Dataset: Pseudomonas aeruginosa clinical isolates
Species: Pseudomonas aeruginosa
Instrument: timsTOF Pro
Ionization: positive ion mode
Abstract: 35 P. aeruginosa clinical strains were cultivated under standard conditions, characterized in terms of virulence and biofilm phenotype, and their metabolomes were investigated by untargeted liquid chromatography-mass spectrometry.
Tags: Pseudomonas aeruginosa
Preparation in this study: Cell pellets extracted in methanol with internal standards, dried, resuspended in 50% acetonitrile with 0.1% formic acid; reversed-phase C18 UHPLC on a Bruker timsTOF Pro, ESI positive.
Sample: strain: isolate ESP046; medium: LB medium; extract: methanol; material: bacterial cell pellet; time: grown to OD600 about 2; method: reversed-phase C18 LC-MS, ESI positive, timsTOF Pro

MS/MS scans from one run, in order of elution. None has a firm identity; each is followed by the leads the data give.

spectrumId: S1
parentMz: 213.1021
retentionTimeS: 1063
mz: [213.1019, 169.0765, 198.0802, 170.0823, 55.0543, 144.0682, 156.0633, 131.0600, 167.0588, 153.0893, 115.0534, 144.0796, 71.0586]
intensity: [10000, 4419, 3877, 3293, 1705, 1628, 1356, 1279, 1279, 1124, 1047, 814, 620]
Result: The ion is C13H13N2O+. This scan alone may not settle the call.

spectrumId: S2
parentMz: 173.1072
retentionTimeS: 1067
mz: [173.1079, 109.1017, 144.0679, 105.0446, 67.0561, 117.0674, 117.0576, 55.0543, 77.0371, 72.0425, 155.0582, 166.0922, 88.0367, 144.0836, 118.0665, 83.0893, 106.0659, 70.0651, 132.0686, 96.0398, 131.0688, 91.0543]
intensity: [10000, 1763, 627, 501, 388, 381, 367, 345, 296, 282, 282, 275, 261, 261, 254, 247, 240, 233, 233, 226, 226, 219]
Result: The ion is C11H13N2+.

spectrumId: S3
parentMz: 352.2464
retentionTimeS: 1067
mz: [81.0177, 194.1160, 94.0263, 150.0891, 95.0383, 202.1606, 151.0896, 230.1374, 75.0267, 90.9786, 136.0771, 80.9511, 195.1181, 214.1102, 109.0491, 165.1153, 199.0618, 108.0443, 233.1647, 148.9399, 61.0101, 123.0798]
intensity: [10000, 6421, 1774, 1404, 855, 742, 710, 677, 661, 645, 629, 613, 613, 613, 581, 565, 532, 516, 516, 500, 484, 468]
annotation: ["CH5O4+", "C9H17NNaO2+", "C3H5NNaO+", "C7H13NNaO+", null, null, null, "C9H21NNaO4+", null, null, null, null, null, null, "C3H9O4+", null, null, "C6H6NO+", null, null, null, "C8H11O+"]
Result: Ion C18H35NNaO4+, likely [M+Na]+ of C18H35NO4; structure open.
Structure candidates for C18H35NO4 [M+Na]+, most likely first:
  CCCCCCCCC1OOC(CCCCCCCC(N)=O)O1 (in silico): 0.19
  other: 0.81

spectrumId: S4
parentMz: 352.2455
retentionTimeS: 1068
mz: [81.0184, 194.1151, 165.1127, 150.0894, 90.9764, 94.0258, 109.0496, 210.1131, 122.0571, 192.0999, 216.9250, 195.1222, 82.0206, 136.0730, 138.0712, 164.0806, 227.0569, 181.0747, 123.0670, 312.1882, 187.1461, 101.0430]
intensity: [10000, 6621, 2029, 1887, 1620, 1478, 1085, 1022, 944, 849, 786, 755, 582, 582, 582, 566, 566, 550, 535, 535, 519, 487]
annotation: ["CH5O4+", "C9H17NNaO2+", "C7H17O4+", "C7H13NNaO+", null, "C3H5NNaO+", "C3H9O4+", null, "C5H9NNaO+", "C9H15NNaO2+", null, null, null, "C6H11NNaO+", null, null, null, null, null, null, null, null]
Result: Ion C18H35NNaO4+, likely [M+Na]+ of C18H35NO4; structure open.
Structure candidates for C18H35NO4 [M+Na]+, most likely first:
  CCCCCCCCC1OOC(CCCCCCCC(N)=O)O1 (in silico): 0.19
  other: 0.81

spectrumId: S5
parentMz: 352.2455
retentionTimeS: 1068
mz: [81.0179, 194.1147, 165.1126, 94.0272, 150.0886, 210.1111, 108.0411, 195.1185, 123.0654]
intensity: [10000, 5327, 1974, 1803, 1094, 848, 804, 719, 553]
annotation: ["CH5O4+", "C9H17NNaO2+", "C7H17O4+", "C3H5NNaO+", "C7H13NNaO+", "C9H17NNaO3+", "C4H7NNaO+", null, "C4H11O4+"]
Result: Ion C18H35NNaO4+, likely [M+Na]+ of C18H35NO4; structure open.
Structure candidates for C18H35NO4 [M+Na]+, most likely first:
  CCCCCCCCC1OOC(CCCCCCCC(N)=O)O1 (in silico): 0.19
  other: 0.81

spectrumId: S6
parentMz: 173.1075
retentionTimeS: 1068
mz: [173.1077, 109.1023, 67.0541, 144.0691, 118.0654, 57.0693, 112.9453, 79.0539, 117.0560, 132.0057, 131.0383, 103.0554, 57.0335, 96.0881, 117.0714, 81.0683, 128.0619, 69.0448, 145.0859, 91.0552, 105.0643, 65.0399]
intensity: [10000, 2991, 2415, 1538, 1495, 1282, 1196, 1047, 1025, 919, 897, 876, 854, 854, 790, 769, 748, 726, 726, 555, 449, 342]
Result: Tentative composition C11H13N2+.

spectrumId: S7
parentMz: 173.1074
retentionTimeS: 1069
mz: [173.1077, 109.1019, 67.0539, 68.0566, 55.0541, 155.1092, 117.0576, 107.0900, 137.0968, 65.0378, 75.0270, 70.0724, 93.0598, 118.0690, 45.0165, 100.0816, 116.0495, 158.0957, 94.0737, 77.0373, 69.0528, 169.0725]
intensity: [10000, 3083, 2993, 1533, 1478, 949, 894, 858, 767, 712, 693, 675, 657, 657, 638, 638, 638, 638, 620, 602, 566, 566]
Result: Tentative composition C11H13N2+.

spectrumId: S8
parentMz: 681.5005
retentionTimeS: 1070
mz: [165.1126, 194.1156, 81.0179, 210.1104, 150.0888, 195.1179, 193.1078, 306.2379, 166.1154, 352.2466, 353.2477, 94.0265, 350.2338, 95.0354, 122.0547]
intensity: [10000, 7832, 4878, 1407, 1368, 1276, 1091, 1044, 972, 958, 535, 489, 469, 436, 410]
annotation: ["C7H17O4+", "C9H17NNaO2+", "CH5O4+", "C9H17NNaO3+", "C7H13NNaO+", null, "C8H17O5+", null, null, "C18H35NNaO4+", "C24H33O2+", "C3H5NNaO+", "C20H32NO4+", null, null]
Result: Tentative composition C36H70N2NaO8+. This ion alone may not settle the call.

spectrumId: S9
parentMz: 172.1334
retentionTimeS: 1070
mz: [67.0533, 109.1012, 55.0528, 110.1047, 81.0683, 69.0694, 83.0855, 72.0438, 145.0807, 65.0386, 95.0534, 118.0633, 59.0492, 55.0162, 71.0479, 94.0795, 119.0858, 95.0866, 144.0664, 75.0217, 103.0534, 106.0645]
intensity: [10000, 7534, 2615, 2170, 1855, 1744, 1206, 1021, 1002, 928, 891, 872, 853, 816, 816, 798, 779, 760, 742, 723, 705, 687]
annotation: ["C5H7+", "C8H13+", null, null, null, "C5H9+", "C6H11+", "C3H6NO+", null, "C5H5+", null, null, "C3H7O+", null, null, null, "C9H11+", "C7H11+", null, null, null, "C7H8N+"]
Result: The ion is C9H18NO2+. This scan alone may not settle the call.
Structure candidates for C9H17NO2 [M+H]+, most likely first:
  gabapentin, NCC1(CC(=O)O)CCCCC1: 0.09
  2-[4-(aminomethyl)cyclohexyl]acetic acid, NCC1CCC(CC(=O)O)CC1: 0.03
  other: 0.88

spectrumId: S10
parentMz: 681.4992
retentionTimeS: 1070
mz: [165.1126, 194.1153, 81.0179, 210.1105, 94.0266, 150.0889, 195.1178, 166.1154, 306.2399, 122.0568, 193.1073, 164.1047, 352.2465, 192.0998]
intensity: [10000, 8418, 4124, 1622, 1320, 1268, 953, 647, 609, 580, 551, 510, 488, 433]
annotation: ["C7H17O4+", "C9H17NNaO2+", "CH5O4+", "C9H17NNaO3+", "C3H5NNaO+", "C7H13NNaO+", null, null, "C17H33NNaO2+", "C5H9NNaO+", "C8H17O5+", "C8H15NNaO+", "C18H35NNaO4+", "C9H15NNaO2+"]
Result: Tentative composition C36H70N2NaO8+. This ion alone may not settle the call.

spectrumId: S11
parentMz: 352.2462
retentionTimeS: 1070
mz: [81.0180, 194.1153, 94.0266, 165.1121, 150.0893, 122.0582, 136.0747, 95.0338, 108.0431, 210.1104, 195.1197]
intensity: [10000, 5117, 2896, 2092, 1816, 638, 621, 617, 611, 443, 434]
annotation: ["CH5O4+", "C9H17NNaO2+", "C3H5NNaO+", "C7H17O4+", "C7H13NNaO+", "C5H9NNaO+", null, "C2H7O4+", null, "C9H17NNaO3+", null]
Result: Ion C18H35NNaO4+, likely [M+Na]+ of C18H35NO4; structure open.
Structure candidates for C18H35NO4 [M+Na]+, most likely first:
  CCCCCCCCC1OOC(CCCCCCCC(N)=O)O1 (in silico): 0.19
  other: 0.81

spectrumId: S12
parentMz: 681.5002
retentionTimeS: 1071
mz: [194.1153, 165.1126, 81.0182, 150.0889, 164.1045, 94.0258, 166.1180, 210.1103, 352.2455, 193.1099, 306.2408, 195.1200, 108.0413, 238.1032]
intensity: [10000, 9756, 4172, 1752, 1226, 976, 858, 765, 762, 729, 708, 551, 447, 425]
annotation: ["C9H17NNaO2+", "C7H17O4+", "CH5O4+", "C7H13NNaO+", "C8H15NNaO+", "C3H5NNaO+", null, "C9H17NNaO3+", "C18H35NNaO4+", null, "C17H33NNaO2+", null, "C4H7NNaO+", null]
Result: Tentative composition C36H70N2NaO8+. This ion alone may not settle the call.

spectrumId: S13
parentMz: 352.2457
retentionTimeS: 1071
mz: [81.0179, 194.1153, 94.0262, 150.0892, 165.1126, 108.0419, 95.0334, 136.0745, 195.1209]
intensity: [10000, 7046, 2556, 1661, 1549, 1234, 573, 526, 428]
annotation: ["CH5O4+", "C9H17NNaO2+", "C3H5NNaO+", "C7H13NNaO+", "C7H17O4+", "C4H7NNaO+", "C2H7O4+", null, null]
Result: Ion C18H35NNaO4+, likely [M+Na]+ of C18H35NO4; structure open.
Structure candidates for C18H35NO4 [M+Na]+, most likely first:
  CCCCCCCCC1OOC(CCCCCCCC(N)=O)O1 (in silico): 0.19
  other: 0.81

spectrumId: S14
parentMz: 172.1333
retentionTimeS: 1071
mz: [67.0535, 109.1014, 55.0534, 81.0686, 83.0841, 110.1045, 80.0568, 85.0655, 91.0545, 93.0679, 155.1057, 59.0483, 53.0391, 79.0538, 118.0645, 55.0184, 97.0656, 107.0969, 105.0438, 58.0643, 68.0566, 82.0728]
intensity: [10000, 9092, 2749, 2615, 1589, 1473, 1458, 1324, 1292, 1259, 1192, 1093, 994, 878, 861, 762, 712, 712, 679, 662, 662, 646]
annotation: ["C5H7+", "C8H13+", "C4H7+", null, null, null, null, "C5H9O+", "C7H7+", null, null, "C3H7O+", "C4H5+", "C6H7+", null, "C3H3O+", "C6H9O+", null, null, "C3H8N+", null, null]
Result: The ion is C9H18NO2+. This scan alone may not settle the call.

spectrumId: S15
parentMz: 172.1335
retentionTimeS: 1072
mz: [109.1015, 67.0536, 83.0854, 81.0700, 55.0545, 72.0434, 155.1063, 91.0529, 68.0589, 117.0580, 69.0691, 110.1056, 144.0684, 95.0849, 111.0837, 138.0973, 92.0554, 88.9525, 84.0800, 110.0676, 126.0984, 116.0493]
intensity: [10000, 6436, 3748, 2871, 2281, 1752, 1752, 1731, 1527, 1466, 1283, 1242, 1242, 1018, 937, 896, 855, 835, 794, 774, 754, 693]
annotation: ["C8H13+", "C5H7+", "C6H11+", "C6H9+", "C4H7+", null, "C9H15O2+", null, null, null, "C5H9+", null, null, "C7H11+", null, null, null, null, "C5H10N+", null, null, null]
Result: The ion is C9H18NO2+. This scan alone may not settle the call.

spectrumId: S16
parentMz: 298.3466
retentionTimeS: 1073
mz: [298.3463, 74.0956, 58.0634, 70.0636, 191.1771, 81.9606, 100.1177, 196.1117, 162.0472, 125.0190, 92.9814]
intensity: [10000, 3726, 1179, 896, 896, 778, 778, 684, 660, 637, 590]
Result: Tentative composition C20H44N+.

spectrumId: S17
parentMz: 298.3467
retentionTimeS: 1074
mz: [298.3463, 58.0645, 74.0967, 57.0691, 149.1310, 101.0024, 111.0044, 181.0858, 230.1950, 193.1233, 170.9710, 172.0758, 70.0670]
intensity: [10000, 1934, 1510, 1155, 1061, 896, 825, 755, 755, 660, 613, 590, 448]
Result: The ion is C20H44N+.

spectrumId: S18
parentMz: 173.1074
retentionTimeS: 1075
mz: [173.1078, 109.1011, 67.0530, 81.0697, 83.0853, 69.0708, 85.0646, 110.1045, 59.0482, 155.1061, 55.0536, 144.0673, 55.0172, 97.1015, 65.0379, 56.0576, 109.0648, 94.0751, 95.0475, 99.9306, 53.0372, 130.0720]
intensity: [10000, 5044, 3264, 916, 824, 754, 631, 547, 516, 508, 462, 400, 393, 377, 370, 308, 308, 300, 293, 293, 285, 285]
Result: The ion is C11H13N2+. This scan alone may not settle the call.

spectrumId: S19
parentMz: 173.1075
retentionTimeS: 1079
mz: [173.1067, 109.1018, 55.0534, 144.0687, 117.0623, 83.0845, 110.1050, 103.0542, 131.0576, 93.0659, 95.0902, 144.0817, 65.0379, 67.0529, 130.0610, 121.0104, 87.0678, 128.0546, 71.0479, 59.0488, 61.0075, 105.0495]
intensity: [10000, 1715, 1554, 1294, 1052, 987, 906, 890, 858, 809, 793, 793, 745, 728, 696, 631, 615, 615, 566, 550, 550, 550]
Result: Tentative composition C11H13N2+.

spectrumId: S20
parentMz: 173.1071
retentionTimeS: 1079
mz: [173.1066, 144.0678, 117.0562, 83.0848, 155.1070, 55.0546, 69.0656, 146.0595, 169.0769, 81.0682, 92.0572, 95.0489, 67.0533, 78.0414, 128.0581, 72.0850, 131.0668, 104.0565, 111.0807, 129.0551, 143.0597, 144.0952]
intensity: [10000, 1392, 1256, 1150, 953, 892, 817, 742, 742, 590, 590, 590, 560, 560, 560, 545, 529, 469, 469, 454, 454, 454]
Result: Tentative composition C11H13N2+.

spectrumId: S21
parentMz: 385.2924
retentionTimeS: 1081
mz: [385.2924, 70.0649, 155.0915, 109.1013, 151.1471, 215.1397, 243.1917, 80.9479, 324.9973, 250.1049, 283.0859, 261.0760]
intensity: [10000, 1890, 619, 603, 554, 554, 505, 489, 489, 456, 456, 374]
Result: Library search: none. Formula: undetermined. Low-mass fragments fit 109.1013 C8H13+, 70.0649 C4H8N+. Commonly read as 70.0649 (proline immonium), though other structures fit.

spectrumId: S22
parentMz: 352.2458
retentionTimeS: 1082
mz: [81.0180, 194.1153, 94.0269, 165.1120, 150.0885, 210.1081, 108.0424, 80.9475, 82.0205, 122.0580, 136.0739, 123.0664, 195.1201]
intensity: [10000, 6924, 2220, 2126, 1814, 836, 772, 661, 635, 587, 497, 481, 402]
annotation: ["CH5O4+", "C9H17NNaO2+", "C3H5NNaO+", "C7H17O4+", "C7H13NNaO+", null, "C4H7NNaO+", null, null, "C5H9NNaO+", "C6H11NNaO+", null, null]
Result: Ion C18H35NNaO4+, likely [M+Na]+ of C18H35NO4; structure open.
Structure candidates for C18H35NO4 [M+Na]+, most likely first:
  CCCCCCCCC1OOC(CCCCCCCC(N)=O)O1 (in silico): 0.19
  other: 0.81
